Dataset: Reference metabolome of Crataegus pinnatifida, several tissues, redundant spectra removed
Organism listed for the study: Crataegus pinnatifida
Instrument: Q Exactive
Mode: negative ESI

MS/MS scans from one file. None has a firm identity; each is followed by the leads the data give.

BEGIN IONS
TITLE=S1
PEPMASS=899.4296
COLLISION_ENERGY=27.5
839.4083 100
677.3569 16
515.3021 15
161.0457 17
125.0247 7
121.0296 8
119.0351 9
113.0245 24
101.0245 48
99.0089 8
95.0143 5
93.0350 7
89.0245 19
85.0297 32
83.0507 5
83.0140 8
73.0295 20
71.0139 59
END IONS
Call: Likely COC1CC(OC2CCC3(C)C(CCC45CCC(C6=CC(=O)OC6)C(C)(CCC43)C5=O)C2)OC(C)C1OC1OC(COC2OC(CO)C(O)C(O)C2O)C(O)C(O)C1O or a close isomer (C42H64O17, [M+CH3COO]-).
Annotated peaks: m/z 71.0139 C3H3O2- | m/z 73.0295 C3H5O2- | m/z 83.0140 C4H3O2- | m/z 83.0507 C5H7O- | m/z 85.0297 C4H5O2- | m/z 89.0245 C3H5O3- | m/z 93.0350 C6H5O- | m/z 95.0143 C5H3O2- | m/z 99.0089 C4H3O3- | m/z 101.0245 C4H5O3- | m/z 113.0245 C5H5O3- | m/z 119.0351 C4H7O4- | m/z 121.0296 C7H5O2- | m/z 125.0247 C6H5O3- | m/z 161.0457 C6H9O5- | m/z 515.3021 C30H43O7- | m/z 677.3569 C36H53O12- | m/z 839.4083 C42H63O17- loss of C2H4O2

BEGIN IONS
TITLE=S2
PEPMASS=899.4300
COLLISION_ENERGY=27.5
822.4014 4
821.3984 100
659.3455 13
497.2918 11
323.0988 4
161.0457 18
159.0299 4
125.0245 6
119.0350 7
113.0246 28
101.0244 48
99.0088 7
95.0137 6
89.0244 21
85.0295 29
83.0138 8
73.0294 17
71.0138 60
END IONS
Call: Low-mass fragments fit 161.0457 C6H9O5-, 125.0245 C6H5O3-, 119.0350 C4H7O4-, 113.0246 C5H5O3-, 101.0244 C4H5O3-, 99.0088 C4H3O3-, 95.0137 C5H3O2-, 89.0244 C3H5O3-, 85.0295 C4H5O2-, 83.0138 C4H3O2-, 73.0294 C3H5O2-, 71.0138 C3H3O2-. Commonly read as 161.0457 (hexose fragment), 113.0246 (hexuronic acid or hexose fragment), 89.0244 (lactate), though other structures fit.

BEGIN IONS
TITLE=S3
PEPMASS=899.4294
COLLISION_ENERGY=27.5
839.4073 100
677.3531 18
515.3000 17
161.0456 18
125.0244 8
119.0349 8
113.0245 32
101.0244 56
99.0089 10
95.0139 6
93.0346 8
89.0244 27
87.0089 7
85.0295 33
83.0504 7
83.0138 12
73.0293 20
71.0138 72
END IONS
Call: Likely COC1CC(OC2CCC3(C)C(CCC45CCC(C6=CC(=O)OC6)C(C)(CCC43)C5=O)C2)OC(C)C1OC1OC(COC2OC(CO)C(O)C(O)C2O)C(O)C(O)C1O or a close isomer (C42H64O17, [M+CH3COO]-).
Annotated peaks: m/z 71.0138 C3H3O2- | m/z 73.0293 C3H5O2- | m/z 83.0138 C4H3O2- | m/z 83.0504 C5H7O- | m/z 85.0295 C4H5O2- | m/z 87.0089 C3H3O3- | m/z 89.0244 C3H5O3- | m/z 93.0346 C6H5O- | m/z 95.0139 C5H3O2- | m/z 99.0089 C4H3O3- | m/z 101.0244 C4H5O3- | m/z 113.0245 C5H5O3- | m/z 119.0349 C4H7O4- | m/z 125.0244 C6H5O3- | m/z 161.0456 C6H9O5- | m/z 677.3531 C36H53O12- | m/z 839.4073 C42H63O17- loss of C2H4O2

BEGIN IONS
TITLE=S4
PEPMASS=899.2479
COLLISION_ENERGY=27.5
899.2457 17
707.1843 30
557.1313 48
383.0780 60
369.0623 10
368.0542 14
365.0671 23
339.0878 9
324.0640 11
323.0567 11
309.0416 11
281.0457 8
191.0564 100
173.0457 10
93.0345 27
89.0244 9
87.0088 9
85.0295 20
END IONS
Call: Low-mass fragments fit 173.0457 C7H9O5-, 93.0345 C6H5O-, 89.0244 C3H5O3-, 87.0088 C3H3O3-, 85.0295 C4H5O2-. Commonly read as 93.0345 (phenolate), though other structures fit.

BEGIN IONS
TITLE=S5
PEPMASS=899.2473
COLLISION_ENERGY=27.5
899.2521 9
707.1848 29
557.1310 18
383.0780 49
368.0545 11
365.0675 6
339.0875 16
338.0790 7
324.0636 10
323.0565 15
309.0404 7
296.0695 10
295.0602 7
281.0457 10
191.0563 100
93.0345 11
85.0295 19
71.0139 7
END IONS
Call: Low-mass fragments fit 93.0345 C6H5O-, 85.0295 C4H5O2-, 71.0139 C3H3O2-.

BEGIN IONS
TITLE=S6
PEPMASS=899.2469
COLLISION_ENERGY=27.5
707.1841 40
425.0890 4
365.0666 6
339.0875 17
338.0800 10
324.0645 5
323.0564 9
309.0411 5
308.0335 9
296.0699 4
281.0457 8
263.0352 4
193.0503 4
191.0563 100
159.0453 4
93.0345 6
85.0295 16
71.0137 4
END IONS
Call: Low-mass fragments fit 93.0345 C6H5O-, 85.0295 C4H5O2-.

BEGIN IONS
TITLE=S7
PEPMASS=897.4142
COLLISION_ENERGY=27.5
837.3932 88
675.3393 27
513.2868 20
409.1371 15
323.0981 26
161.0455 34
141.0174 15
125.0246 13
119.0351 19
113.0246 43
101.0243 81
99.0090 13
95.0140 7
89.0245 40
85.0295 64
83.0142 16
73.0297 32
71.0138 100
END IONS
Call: Likely Dehydroadynerigenin beta-neritrioside, COC1CC(OC2CCC3(C)C(CCC45OC46CC=C(C4=CC(=O)OC4)C6(C)CCC35)C2)OC(C)C1OC1OC(COC2OC(CO)C(O)C(O)C2O)C(O)C(O)C1O or a close isomer (C42H62O17, [M+CH3COO]-).
Annotated peaks: m/z 71.0138 C3H3O2- | m/z 73.0297 C3H5O2- | m/z 83.0142 C4H3O2- | m/z 85.0295 C4H5O2- | m/z 89.0245 C3H5O3- | m/z 95.0140 C5H3O2- | m/z 99.0090 C4H3O3- | m/z 101.0243 C4H5O3- | m/z 113.0246 C5H5O3- | m/z 119.0351 C4H7O4- | m/z 125.0246 C6H5O3- | m/z 161.0455 C6H9O5- | m/z 323.0981 C12H19O10- | m/z 513.2868 C30H41O7- | m/z 675.3393 C36H51O12- | m/z 837.3932 C42H61O17- loss of C2H4O2
Ranked candidates for C42H62O17 [M+CH3COO]-: Dehydroadynerigenin beta-neritrioside, COC1CC(OC2CCC3(C)C(CCC45OC46CC=C(C4=CC(=O)OC4)C6(C)CCC35)C2)OC(C)C1OC1OC(COC2OC(CO)C(O)C(O)C2O)C(O)C(O)C1O 0.44 | not listed 0.56

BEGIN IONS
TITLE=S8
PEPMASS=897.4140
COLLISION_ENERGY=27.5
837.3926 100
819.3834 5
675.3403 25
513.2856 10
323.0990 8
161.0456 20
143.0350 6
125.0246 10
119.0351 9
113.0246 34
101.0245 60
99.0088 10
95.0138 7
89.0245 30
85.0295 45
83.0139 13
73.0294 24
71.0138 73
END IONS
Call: Likely Dehydroadynerigenin beta-neritrioside, COC1CC(OC2CCC3(C)C(CCC45OC46CC=C(C4=CC(=O)OC4)C6(C)CCC35)C2)OC(C)C1OC1OC(COC2OC(CO)C(O)C(O)C2O)C(O)C(O)C1O or a close isomer (C42H62O17, [M+CH3COO]-).
Annotated peaks: m/z 71.0138 C3H3O2- | m/z 73.0294 C3H5O2- | m/z 83.0139 C4H3O2- | m/z 85.0295 C4H5O2- | m/z 89.0245 C3H5O3- | m/z 95.0138 C5H3O2- | m/z 99.0088 C4H3O3- | m/z 101.0245 C4H5O3- | m/z 113.0246 C5H5O3- | m/z 119.0351 C4H7O4- | m/z 125.0246 C6H5O3- | m/z 143.0350 C6H7O4- | m/z 161.0456 C6H9O5- | m/z 323.0990 C12H19O10- | m/z 513.2856 C30H41O7- | m/z 675.3403 C36H51O12- | m/z 819.3834 C42H59O16- loss of C2H6O3 | m/z 837.3926 C42H61O17- loss of C2H4O2
Ranked candidates for C42H62O17 [M+CH3COO]-: Dehydroadynerigenin beta-neritrioside, COC1CC(OC2CCC3(C)C(CCC45OC46CC=C(C4=CC(=O)OC4)C6(C)CCC35)C2)OC(C)C1OC1OC(COC2OC(CO)C(O)C(O)C2O)C(O)C(O)C1O 0.44 | not listed 0.56

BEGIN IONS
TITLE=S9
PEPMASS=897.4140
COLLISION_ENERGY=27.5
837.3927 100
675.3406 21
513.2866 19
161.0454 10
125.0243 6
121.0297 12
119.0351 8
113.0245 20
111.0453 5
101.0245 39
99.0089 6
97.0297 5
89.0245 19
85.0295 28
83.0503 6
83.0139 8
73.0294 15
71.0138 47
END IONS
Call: Likely Dehydroadynerigenin beta-neritrioside, COC1CC(OC2CCC3(C)C(CCC45OC46CC=C(C4=CC(=O)OC4)C6(C)CCC35)C2)OC(C)C1OC1OC(COC2OC(CO)C(O)C(O)C2O)C(O)C(O)C1O or a close isomer (C42H62O17, [M+CH3COO]-).
Annotated peaks: m/z 71.0138 C3H3O2- | m/z 73.0294 C3H5O2- | m/z 83.0139 C4H3O2- | m/z 83.0503 C5H7O- | m/z 85.0295 C4H5O2- | m/z 89.0245 C3H5O3- | m/z 97.0297 C5H5O2- | m/z 99.0089 C4H3O3- | m/z 101.0245 C4H5O3- | m/z 111.0453 C6H7O2- | m/z 113.0245 C5H5O3- | m/z 119.0351 C4H7O4- | m/z 121.0297 C7H5O2- | m/z 125.0243 C6H5O3- | m/z 161.0454 C6H9O5- | m/z 513.2866 C30H41O7- | m/z 675.3406 C36H51O12- | m/z 837.3927 C42H61O17- loss of C2H4O2
Ranked candidates for C42H62O17 [M+CH3COO]-: Dehydroadynerigenin beta-neritrioside, COC1CC(OC2CCC3(C)C(CCC45OC46CC=C(C4=CC(=O)OC4)C6(C)CCC35)C2)OC(C)C1OC1OC(COC2OC(CO)C(O)C(O)C2O)C(O)C(O)C1O 0.44 | not listed 0.56

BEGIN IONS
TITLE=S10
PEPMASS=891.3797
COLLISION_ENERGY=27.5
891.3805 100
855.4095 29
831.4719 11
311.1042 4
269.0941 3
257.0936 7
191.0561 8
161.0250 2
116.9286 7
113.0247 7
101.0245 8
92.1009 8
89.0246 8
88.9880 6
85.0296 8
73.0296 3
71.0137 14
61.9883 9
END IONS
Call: Low-mass fragments fit 113.0247 C5H5O3-, 101.0245 C4H5O3-, 89.0246 C3H5O3-, 85.0296 C4H5O2-, 73.0296 C3H5O2-, 71.0137 C3H3O2-. Commonly read as 113.0247 (hexuronic acid or hexose fragment), 89.0246 (lactate), though other structures fit.

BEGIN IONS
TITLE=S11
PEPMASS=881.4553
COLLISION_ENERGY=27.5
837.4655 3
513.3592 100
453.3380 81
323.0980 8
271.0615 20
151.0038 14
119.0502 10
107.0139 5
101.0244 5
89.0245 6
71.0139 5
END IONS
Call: Low-mass fragments fit 89.0245 C3H5O3-, 71.0139 C3H3O2-.

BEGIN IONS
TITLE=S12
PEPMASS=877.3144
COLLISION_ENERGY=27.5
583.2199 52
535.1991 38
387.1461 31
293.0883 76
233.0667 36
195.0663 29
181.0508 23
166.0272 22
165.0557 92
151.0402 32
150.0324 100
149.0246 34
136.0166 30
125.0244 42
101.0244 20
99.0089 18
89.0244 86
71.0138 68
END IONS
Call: Low-mass fragments fit 125.0244 C6H5O3-, 101.0244 C4H5O3-, 99.0089 C4H3O3-, 89.0244 C3H5O3-, 71.0138 C3H3O2-. Commonly read as 89.0244 (lactate), though other structures fit.

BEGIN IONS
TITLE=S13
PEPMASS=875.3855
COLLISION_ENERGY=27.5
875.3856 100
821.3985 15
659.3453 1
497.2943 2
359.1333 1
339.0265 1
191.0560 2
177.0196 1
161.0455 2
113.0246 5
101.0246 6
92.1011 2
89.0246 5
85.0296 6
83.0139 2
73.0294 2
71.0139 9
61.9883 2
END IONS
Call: Low-mass fragments fit 161.0455 C6H9O5-, 113.0246 C5H5O3-, 101.0246 C4H5O3-, 89.0246 C3H5O3-, 85.0296 C4H5O2-, 83.0139 C4H3O2-, 73.0294 C3H5O2-, 71.0139 C3H3O2-. Commonly read as 113.0246 (hexuronic acid or hexose fragment), 89.0246 (lactate), though other structures fit.

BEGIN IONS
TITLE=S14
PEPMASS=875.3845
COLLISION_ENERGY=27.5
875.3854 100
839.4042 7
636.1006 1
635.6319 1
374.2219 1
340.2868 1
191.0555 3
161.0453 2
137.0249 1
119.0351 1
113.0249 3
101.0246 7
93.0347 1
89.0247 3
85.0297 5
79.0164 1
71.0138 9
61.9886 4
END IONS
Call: Low-mass fragments fit 119.0351 C4H7O4-, 113.0249 C5H5O3-, 101.0246 C4H5O3-, 93.0347 C6H5O-, 89.0247 C3H5O3-, 85.0297 C4H5O2-, 71.0138 C3H3O2-. Commonly read as 113.0249 (hexuronic acid or hexose fragment), 93.0347 (phenolate), 89.0247 (lactate), though other structures fit.

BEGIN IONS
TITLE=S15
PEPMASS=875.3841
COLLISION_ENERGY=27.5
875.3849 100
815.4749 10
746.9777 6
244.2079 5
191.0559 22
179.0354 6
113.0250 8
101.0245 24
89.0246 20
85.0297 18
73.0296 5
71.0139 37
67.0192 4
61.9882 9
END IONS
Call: Low-mass fragments fit 113.0250 C5H5O3-, 101.0245 C4H5O3-, 89.0246 C3H5O3-, 85.0297 C4H5O2-, 73.0296 C3H5O2-, 71.0139 C3H3O2-, 67.0192 C4H3O-. Commonly read as 113.0250 (hexuronic acid or hexose fragment), 89.0246 (lactate), though other structures fit.

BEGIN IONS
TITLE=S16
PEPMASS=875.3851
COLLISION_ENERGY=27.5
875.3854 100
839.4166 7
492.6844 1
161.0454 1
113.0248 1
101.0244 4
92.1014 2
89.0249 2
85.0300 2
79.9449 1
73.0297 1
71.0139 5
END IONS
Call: Low-mass fragments fit 113.0248 C5H5O3-, 101.0244 C4H5O3-, 89.0249 C3H5O3-, 85.0300 C4H5O2-, 73.0297 C3H5O2-, 71.0139 C3H3O2-. Commonly read as 113.0248 (hexuronic acid or hexose fragment), 89.0249 (lactate), though other structures fit.

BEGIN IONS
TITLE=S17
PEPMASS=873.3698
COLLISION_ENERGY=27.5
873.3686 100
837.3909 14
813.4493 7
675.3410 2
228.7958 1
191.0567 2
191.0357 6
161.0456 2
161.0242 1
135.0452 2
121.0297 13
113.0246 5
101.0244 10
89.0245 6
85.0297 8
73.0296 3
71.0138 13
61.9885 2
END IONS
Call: Low-mass fragments fit 161.0456 C6H9O5-, 113.0246 C5H5O3-, 101.0244 C4H5O3-, 89.0245 C3H5O3-, 85.0297 C4H5O2-, 73.0296 C3H5O2-, 71.0138 C3H3O2-. Commonly read as 161.0456 (hexose fragment), 113.0246 (hexuronic acid or hexose fragment), 89.0245 (lactate), though other structures fit.

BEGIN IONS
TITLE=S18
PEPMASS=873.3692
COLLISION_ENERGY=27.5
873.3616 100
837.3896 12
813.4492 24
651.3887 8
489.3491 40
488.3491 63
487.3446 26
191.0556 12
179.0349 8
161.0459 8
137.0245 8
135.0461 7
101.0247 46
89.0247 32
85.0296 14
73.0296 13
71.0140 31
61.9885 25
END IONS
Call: Low-mass fragments fit 161.0459 C6H9O5-, 101.0247 C4H5O3-, 89.0247 C3H5O3-, 85.0296 C4H5O2-, 73.0296 C3H5O2-, 71.0140 C3H3O2-. Commonly read as 89.0247 (lactate), though other structures fit.

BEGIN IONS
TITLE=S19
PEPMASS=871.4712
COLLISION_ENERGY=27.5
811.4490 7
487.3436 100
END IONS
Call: Tentatively CC1(C)CCC2(C(=O)OC3OC(CO)C(O)C(O)C3OC3OC(CO)C(O)C(O)C3O)CCC3(C)C(=CCC4C5(C)CC(O)C(O)C(C)(CO)C5CCC43C)C2C1 or a related isomer (C42H68O15, [M+CH3COO]-). Class: Prenol lipids.
Annotated peaks: m/z 487.3436 C30H47O5- | m/z 811.4490 C42H67O15- loss of C2H4O2

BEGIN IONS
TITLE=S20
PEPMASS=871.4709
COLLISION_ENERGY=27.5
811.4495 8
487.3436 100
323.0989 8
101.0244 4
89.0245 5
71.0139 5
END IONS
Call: Tentatively CC1(C)CCC2(C(=O)OC3OC(CO)C(O)C(O)C3OC3OC(CO)C(O)C(O)C3O)CCC3(C)C(=CCC4C5(C)CC(O)C(O)C(C)(CO)C5CCC43C)C2C1 or a related isomer (C42H68O15, [M+CH3COO]-). Class: Prenol lipids.
Annotated peaks: m/z 71.0139 C3H3O2- | m/z 89.0245 C3H5O3- | m/z 323.0989 C12H19O10- | m/z 487.3436 C30H47O5- | m/z 811.4495 C42H67O15- loss of C2H4O2

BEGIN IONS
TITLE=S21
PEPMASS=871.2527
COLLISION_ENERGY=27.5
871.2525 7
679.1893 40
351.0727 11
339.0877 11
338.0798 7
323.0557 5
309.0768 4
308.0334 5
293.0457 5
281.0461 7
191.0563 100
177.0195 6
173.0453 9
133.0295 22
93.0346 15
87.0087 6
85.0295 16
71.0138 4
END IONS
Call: Low-mass fragments fit 93.0346 C6H5O-, 87.0087 C3H3O3-, 85.0295 C4H5O2-.

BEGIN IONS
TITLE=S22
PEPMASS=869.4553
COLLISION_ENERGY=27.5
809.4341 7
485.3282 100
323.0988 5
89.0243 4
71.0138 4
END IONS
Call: Tentative composition C44H69O17-.
Annotated peaks: m/z 323.0988 C12H19O10- | m/z 485.3282 C30H45O5- | m/z 809.4341 C42H65O15- loss of C2H4O2

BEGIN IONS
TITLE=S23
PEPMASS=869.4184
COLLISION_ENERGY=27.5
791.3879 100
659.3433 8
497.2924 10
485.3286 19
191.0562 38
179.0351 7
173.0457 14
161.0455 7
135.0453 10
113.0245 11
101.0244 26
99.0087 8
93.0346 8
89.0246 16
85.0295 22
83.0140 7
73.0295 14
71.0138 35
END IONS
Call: Tentative composition C43H65O18-.
Annotated peaks: m/z 71.0138 C3H3O2- | m/z 73.0295 C3H5O2- | m/z 83.0140 C4H3O2- | m/z 85.0295 C4H5O2- | m/z 89.0246 C3H5O3- | m/z 93.0346 C6H5O- | m/z 99.0087 C4H3O3- | m/z 101.0244 C4H5O3- | m/z 113.0245 C5H5O3- | m/z 135.0453 C8H7O2- | m/z 161.0455 C6H9O5- | m/z 173.0457 C7H9O5- | m/z 179.0351 C9H7O4- | m/z 191.0562 C7H11O6- | m/z 485.3286 C30H45O5- | m/z 497.2924 C30H41O6- | m/z 659.3433 C36H51O11- | m/z 791.3879 C41H59O15- loss of C2H6O3

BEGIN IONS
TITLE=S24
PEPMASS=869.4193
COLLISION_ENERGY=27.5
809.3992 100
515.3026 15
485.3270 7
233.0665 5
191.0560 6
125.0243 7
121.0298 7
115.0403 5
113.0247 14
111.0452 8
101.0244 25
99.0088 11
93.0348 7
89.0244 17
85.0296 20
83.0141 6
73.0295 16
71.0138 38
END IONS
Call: Mass differences fit C2H4O2 to 809.3992. Low-mass fragments fit 125.0243 C6H5O3-, 115.0403 C5H7O3-, 113.0247 C5H5O3-, 111.0452 C6H7O2-, 101.0244 C4H5O3-, 99.0088 C4H3O3-, 93.0348 C6H5O-, 89.0244 C3H5O3-, 85.0296 C4H5O2-, 83.0141 C4H3O2-, 73.0295 C3H5O2-, 71.0138 C3H3O2-. Commonly read as 89.0244 (lactate), though other structures fit.

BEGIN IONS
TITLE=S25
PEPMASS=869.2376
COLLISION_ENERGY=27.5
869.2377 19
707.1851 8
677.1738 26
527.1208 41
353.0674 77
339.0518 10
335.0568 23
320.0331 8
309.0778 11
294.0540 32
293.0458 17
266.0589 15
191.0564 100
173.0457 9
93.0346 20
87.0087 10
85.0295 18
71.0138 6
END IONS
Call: Low-mass fragments fit 173.0457 C7H9O5-, 93.0346 C6H5O-, 87.0087 C3H3O3-, 85.0295 C4H5O2-, 71.0138 C3H3O2-. Commonly read as 93.0346 (phenolate), though other structures fit.
